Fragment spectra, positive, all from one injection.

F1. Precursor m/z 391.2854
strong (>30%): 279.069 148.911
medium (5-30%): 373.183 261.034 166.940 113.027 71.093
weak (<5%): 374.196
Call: Tentative composition C24H39O4+. This scan alone may not settle the call. Some main peaks are unassigned, so the spectrum may be mixed. tR 0.2 min.

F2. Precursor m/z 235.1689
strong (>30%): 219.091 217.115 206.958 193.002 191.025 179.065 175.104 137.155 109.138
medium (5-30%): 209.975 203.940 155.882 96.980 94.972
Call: Tentative composition C15H23O2+. This scan alone may not settle the call. Some main peaks are unassigned, so the spectrum may be mixed. tR 0.2 min.

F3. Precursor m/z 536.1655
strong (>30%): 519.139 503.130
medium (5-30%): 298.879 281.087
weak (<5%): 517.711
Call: Likely siloxane background ion. This scan alone may not settle the call. Confidence 0.93. tR 0.2 min.

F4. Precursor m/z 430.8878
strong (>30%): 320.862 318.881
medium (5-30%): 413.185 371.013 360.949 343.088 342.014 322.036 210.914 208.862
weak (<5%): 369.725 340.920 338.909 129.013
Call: Likely inorganic or metal-containing ion. This scan alone may not settle the call. Confidence 0.78. tR 0.3 min.

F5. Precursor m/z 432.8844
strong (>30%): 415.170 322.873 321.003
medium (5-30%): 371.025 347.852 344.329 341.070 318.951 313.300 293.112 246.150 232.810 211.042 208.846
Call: Likely inorganic or metal-containing ion. This scan alone may not settle the call. Confidence 0.63. tR 0.4 min.

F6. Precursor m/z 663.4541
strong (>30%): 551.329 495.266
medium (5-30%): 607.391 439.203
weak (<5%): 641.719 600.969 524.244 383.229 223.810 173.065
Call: [M+H]+ of C42H63O4P, probably Tris(2,4-di-tert-butylphenyl)phosphate, CC(C)(C)c1ccc(OP(=O)(Oc2ccc(C(C)(C)C)cc2C(C)(C)C)Oc2ccc(C(C)(C)C)cc2C(C)(C)C)c(C(C)(C)C)c1. Class: Organic phosphoric acids and derivatives. Confidence 0.79. tR 0.4 min.
Structure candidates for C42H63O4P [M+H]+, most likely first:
79% Tris(2,4-di-tert-butylphenyl)phosphate, CC(C)(C)c1ccc(OP(=O)(Oc2ccc(C(C)(C)C)cc2C(C)(C)C)Oc2ccc(C(C)(C)C)cc2C(C)(C)C)c(C(C)(C)C)c1
4% tris(3,5-ditert-butylphenyl) phosphate, CC(C)(C)c1cc(OP(=O)(Oc2cc(C(C)(C)C)cc(C(C)(C)C)c2)Oc2cc(C(C)(C)C)cc(C(C)(C)C)c2)cc(C(C)(C)C)c1
17% not listed
Fragment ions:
607.391: C38H56O4P+ (C4H8 lost)
551.329: C34H48O4P+
495.266: C30H40O4P+
439.203: C26H32O4P+

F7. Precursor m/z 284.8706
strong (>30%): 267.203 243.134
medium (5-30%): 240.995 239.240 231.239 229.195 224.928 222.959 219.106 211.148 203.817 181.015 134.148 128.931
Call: Likely inorganic or metal-containing ion. This scan alone may not settle the call. Confidence 0.78. tR 0.5 min.

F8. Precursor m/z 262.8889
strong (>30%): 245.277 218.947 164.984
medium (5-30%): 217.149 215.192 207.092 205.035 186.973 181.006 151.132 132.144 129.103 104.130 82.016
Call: Likely inorganic or metal-containing ion. This scan alone may not settle the call. Confidence 0.78. tR 0.5 min.

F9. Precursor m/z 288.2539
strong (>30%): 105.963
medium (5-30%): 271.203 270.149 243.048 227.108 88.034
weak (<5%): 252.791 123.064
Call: Tentative composition C16H34NO3+. Some main peaks are unassigned, so the spectrum may be mixed. tR 0.5 min.

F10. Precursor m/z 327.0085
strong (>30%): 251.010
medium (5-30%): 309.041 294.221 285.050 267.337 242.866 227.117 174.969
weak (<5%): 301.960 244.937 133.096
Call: Tentative composition C9H19Cl3O4P+. This scan alone may not settle the call. Some main peaks are unassigned, so the spectrum may be mixed. tR 0.6 min.

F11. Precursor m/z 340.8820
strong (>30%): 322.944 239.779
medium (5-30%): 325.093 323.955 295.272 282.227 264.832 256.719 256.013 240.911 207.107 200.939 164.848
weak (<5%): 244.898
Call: Likely inorganic or metal-containing ion. Confidence 0.65. tR 0.6 min.

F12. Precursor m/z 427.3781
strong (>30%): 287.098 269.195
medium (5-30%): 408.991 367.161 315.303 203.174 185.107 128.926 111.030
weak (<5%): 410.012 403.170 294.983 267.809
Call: Tentative composition C26H51O4+. This scan alone may not settle the call. Some main peaks are unassigned, so the spectrum may be mixed. tR 0.6 min.

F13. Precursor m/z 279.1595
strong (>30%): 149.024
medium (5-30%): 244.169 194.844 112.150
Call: Likely formula C16H22O4 ([M+H]+, ion C16H23O4+). Class: Benzene and substituted derivatives. Confidence 0.78. tR 1.0 min.
Structure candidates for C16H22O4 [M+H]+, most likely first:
30% Diisobutyl phthalate, CC(C)COC(=O)c1ccccc1C(=O)OCC(C)C
7% Dibutyl phthalate, CCCCOC(=O)c1ccccc1C(=O)OCCCC
5% Octyl hydrogen phthalate, CCCCCCCCOC(=O)c1ccccc1C(=O)O
58% not listed
Fragment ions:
149.024: C8H5O3+

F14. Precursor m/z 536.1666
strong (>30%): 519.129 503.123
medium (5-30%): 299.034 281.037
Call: Likely siloxane background ion. This scan alone may not settle the call. Confidence 0.93. tR 1.3 min.

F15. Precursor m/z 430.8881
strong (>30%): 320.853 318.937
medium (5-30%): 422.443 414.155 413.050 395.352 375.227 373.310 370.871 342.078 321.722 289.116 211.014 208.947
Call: Likely inorganic or metal-containing ion. This scan alone may not settle the call. Confidence 0.76. tR 1.3 min.

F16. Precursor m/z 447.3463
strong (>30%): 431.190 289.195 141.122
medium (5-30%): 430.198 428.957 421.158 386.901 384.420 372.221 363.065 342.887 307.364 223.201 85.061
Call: Tentative composition C28H47O4+. This scan alone may not settle the call. Some main peaks are unassigned, so the spectrum may be mixed. tR 1.4 min.

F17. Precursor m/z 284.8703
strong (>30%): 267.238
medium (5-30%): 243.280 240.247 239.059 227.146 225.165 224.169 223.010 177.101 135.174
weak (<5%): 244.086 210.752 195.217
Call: Likely inorganic or metal-containing ion. This scan alone may not settle the call. Confidence 0.78. tR 1.5 min.

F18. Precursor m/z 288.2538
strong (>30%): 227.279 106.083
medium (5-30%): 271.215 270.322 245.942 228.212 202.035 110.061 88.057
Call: Tentative composition C16H34NO3+. Some main peaks are unassigned, so the spectrum may be mixed. tR 1.5 min.

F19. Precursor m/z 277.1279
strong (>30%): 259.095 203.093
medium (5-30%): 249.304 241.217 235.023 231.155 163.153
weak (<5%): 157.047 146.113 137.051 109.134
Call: Tentative composition C12H21O7+. Some main peaks are unassigned, so the spectrum may be mixed. tR 2.0 min.

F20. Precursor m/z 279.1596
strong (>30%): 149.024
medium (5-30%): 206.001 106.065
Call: Likely formula C16H22O4 ([M+H]+, ion C16H23O4+). Class: Benzene and substituted derivatives. Confidence 0.78. tR 2.0 min.
Structure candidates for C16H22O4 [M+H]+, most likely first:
30% Diisobutyl phthalate, CC(C)COC(=O)c1ccccc1C(=O)OCC(C)C
6% Dibutyl phthalate, CCCCOC(=O)c1ccccc1C(=O)OCCCC
5% Octyl hydrogen phthalate, CCCCCCCCOC(=O)c1ccccc1C(=O)O
59% not listed
Fragment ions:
149.024: C8H5O3+

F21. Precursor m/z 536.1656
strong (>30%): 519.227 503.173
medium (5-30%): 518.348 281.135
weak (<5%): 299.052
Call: Likely siloxane background ion. This scan alone may not settle the call. Confidence 0.93. tR 2.3 min.

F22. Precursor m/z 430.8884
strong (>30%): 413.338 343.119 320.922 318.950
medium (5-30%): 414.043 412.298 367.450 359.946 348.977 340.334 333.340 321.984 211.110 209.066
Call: Likely inorganic or metal-containing ion. This scan alone may not settle the call. Confidence 0.78. tR 2.3 min.

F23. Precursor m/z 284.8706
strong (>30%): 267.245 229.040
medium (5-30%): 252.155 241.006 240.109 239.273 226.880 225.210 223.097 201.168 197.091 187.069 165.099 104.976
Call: Likely inorganic or metal-containing ion. This scan alone may not settle the call. Confidence 0.78. tR 2.5 min.

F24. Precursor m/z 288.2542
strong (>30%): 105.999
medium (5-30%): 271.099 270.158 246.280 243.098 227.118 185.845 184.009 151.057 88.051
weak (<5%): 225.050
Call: Tentative composition C16H34NO3+. This scan alone may not settle the call. Some main peaks are unassigned, so the spectrum may be mixed. tR 2.5 min.

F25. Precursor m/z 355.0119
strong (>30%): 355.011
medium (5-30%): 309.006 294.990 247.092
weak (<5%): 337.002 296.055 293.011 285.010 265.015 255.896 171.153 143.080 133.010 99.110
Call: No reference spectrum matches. Formula: undetermined. Mass differences fit H2O to 337.002, CH2O2 to 309.006, C2H4O2 to 294.990. tR 2.6 min.

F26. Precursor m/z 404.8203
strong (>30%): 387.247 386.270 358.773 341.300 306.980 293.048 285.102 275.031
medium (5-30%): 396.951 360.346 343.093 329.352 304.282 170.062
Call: Likely inorganic or metal-containing ion. This scan alone may not settle the call. Confidence 0.65. tR 2.6 min.

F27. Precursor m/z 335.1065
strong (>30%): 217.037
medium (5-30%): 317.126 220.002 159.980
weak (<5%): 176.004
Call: [M+H]+ of C16H18N2O4S; probably Penicillin G, CC1(C)SC2C(NC(=O)Cc3ccccc3)C(=O)N2C1C(=O)O or a near isomer. This scan alone may not settle the call. Confidence 0.83. tR 2.8 min.
Structure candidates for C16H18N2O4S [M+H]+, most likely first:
83% Penicillin G, CC1(C)SC2C(NC(=O)Cc3ccccc3)C(=O)N2C1C(=O)O
3% benzylpenicillenic acid, CC(C)(S)C(NC=C1N=C(Cc2ccccc2)OC1=O)C(=O)O
14% not listed
Fragment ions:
217.037: C11H7NO4+•

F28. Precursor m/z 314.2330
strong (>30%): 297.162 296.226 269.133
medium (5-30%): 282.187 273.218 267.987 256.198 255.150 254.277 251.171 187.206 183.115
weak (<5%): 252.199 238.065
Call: Tentative composition C17H32NO4+. Some main peaks are unassigned, so the spectrum may be mixed. tR 2.8 min.

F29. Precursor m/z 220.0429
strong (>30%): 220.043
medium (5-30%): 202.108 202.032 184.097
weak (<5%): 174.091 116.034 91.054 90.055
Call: Likely formula C11H9NO2S ([M+H]+, ion C11H10NO2S+). This scan alone may not settle the call. Confidence 0.74. tR 2.9 min.
Fragment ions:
220.043: C11H10NO2S+ (precursor)
202.032: C11H8NOS+ (H2O lost)
91.054: C7H7+

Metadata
Organism: Homo sapiens
Instrument: LTQ Orbitrap Velos
Treatment: mock infection (no virus)
Method: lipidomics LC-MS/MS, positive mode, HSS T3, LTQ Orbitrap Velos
Material: primary lung fibroblasts
Time: 24 h
Study: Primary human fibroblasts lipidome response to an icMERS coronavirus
